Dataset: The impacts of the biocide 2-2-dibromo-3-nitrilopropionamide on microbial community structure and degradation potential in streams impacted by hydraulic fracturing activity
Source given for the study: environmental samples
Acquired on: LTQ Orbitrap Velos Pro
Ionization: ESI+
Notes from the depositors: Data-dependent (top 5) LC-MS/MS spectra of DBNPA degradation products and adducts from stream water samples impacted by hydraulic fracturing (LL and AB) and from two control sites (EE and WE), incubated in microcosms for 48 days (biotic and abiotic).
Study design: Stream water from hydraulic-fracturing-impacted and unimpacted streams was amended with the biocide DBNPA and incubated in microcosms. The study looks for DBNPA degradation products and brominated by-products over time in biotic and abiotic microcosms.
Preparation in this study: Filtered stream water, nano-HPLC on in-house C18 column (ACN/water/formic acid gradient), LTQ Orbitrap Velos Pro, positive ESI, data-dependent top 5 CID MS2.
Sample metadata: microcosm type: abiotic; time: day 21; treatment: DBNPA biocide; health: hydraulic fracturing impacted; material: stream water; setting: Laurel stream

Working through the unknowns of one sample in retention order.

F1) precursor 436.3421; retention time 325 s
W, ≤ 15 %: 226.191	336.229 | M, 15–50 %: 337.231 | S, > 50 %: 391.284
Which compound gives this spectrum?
Tentative composition C26H46NO4+.
Fragment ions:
336.229: C20H32O4+•
391.284: C24H39O4+ loss of C2H7N

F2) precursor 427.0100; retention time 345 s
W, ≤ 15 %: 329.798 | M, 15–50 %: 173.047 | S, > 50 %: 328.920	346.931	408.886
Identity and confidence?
Likely inorganic or metal-containing ion.

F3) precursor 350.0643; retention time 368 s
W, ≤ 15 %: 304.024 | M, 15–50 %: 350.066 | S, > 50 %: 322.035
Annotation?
Ranked ion formulas (unconfirmed): C11H16N3O8S+ 0.12. Neutral losses: C2H4 to 322.035, C2H6O to 304.024.

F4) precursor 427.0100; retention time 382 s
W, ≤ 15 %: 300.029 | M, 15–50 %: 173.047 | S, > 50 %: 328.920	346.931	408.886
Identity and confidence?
Likely inorganic or metal-containing ion.

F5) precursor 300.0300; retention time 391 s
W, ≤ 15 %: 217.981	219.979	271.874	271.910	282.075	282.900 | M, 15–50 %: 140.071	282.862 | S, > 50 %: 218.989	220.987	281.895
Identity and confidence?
Likely inorganic or metal-containing ion.

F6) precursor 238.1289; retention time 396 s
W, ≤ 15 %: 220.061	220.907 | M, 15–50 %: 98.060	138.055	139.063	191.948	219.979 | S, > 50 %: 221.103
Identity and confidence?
Ranked ion formulas (unconfirmed): C9H20NO6+ 0.38. Neutral losses: NH3 to 221.103.

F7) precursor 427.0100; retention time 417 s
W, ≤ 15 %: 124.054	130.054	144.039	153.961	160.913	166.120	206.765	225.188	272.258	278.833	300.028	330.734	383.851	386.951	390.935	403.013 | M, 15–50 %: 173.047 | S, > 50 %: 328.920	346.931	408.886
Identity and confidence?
Likely inorganic or metal-containing ion.

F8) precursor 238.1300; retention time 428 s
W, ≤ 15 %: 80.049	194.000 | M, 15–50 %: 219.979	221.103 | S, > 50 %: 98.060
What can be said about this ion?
Neutral losses: NH3 to 221.103. Fragments with one fitting formula: 80.049 C5H6N+.

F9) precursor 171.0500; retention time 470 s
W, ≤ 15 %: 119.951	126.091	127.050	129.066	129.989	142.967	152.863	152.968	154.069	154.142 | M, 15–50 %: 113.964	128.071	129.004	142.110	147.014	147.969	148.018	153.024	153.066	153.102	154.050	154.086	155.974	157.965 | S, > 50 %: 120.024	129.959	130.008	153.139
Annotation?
Neutral losses: C3H6 to 129.004.

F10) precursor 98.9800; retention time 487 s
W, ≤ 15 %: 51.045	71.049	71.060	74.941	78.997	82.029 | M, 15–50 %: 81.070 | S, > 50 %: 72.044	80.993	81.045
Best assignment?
Not annotated.

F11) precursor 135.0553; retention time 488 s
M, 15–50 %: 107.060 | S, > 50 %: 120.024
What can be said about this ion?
Composition C7H7N2O+; not identified further. Much of the strong signal is not assigned to this ion.

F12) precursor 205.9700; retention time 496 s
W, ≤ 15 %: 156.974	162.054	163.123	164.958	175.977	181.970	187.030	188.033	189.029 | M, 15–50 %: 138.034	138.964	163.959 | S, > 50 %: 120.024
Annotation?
Neutral losses: C2H2O to 163.959.

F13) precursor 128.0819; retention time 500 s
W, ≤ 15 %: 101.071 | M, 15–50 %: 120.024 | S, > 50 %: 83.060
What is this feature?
Ion C5H10N3O+, likely [M+H]+ of C5H9N3O; structure open. Likely class: Carboxylic acids and derivatives.
Fragment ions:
83.060: C4H7N2+ loss of CH3NO
101.071: C4H9N2O+ loss of HCN
Chance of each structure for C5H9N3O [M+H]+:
8% 2-[cyanomethyl(methyl)amino]acetamide, CN(CC#N)CC(N)=O
6% 2-(cyanomethylamino)propanamide, CC(NCC#N)C(N)=O
86% none of these

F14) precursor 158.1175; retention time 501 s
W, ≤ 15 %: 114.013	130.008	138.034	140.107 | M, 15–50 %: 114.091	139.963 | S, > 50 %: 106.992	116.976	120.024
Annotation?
Tentative composition C8H16NO2+. Much of the strong signal is not assigned to this ion.

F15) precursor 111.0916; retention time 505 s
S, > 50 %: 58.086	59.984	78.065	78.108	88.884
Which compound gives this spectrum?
Tentative composition C6H11N2+. Much of the strong signal is not assigned to this ion.

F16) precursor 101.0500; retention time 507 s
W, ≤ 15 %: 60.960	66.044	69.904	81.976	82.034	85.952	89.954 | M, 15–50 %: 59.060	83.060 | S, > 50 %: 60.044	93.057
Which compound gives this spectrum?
Unassigned.

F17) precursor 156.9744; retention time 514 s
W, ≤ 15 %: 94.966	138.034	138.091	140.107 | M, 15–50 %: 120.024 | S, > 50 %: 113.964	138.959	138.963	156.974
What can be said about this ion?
Likely inorganic or metal-containing ion.

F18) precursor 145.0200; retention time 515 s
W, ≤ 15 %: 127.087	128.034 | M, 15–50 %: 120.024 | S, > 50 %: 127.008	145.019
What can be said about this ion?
Probably not a sample metabolite as such: aluminium adduct ion, AlC3H6N2O3+.

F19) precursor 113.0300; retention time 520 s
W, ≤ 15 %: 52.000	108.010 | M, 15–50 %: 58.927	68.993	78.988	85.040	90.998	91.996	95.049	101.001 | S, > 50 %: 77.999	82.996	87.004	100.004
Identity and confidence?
Unknown.
